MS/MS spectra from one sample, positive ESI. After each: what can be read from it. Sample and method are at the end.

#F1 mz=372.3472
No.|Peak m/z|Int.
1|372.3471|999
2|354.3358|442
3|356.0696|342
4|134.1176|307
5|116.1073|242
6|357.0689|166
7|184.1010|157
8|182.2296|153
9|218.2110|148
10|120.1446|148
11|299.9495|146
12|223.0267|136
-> The ion is C22H46NO3+. This scan alone may not settle the call. The spectrum may be mixed. Retention 27.0 min. Collision energy 23.

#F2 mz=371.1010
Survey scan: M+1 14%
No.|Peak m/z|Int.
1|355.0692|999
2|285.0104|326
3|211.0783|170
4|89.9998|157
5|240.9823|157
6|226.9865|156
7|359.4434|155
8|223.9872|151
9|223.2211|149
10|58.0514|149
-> Reads as siloxane background ion. This scan alone may not settle the call. Retention 27.0 min. Collision energy 23.

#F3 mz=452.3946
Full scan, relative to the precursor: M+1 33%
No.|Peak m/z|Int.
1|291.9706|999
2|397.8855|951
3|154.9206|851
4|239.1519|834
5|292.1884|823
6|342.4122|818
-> Ion formula probably C24H54NO6+. This scan alone may not settle the call. Much of the strong signal is not assigned to this ion. Retention 27.1 min. Collision energy 23.

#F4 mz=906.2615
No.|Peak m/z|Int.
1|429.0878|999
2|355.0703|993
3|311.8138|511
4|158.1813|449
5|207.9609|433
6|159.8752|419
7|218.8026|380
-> Reads as siloxane background ion. This scan alone may not settle the call. Retention 27.1 min. Collision energy 23.

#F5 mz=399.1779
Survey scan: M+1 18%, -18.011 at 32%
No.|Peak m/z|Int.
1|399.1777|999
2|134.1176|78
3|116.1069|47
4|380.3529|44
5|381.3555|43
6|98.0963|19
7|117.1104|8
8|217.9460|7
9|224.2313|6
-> Not annotated. Retention 27.0 min. Collision energy 23.

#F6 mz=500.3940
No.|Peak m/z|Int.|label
1|500.3937|999|C28H54NO6+ precursor
2|482.3836|170|C28H52NO5+
3|236.1488|66|C10H22NO5+
4|85.9106|53|
5|319.8989|52|
6|84.0773|51|
7|95.8871|49|
-> Ion formula probably C28H54NO6+. Retention 26.9 min. Collision energy 23.

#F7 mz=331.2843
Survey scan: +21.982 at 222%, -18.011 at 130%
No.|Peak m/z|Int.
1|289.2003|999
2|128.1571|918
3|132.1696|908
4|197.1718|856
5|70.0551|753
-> The ion is C19H39O4+. Another ion of the same compound would help confirm this. Much of the strong signal is not assigned to this ion. Retention 27.1 min. Collision energy 23.

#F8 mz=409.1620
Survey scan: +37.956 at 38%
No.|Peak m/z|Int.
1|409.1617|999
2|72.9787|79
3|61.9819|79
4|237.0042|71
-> Ion formula probably C22H26NaO6+. Another ion of the same compound would help confirm this. Retention 27.0 min. Collision energy 23.

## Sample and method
Organism: Homo sapiens
Instrument: Thermo Orbitrap Exploris 240
Treatment: mock infection
Strain: HFF-hTERT fibroblasts
Time: 24 hours post infection
Material: cultured fibroblast cells
Sample: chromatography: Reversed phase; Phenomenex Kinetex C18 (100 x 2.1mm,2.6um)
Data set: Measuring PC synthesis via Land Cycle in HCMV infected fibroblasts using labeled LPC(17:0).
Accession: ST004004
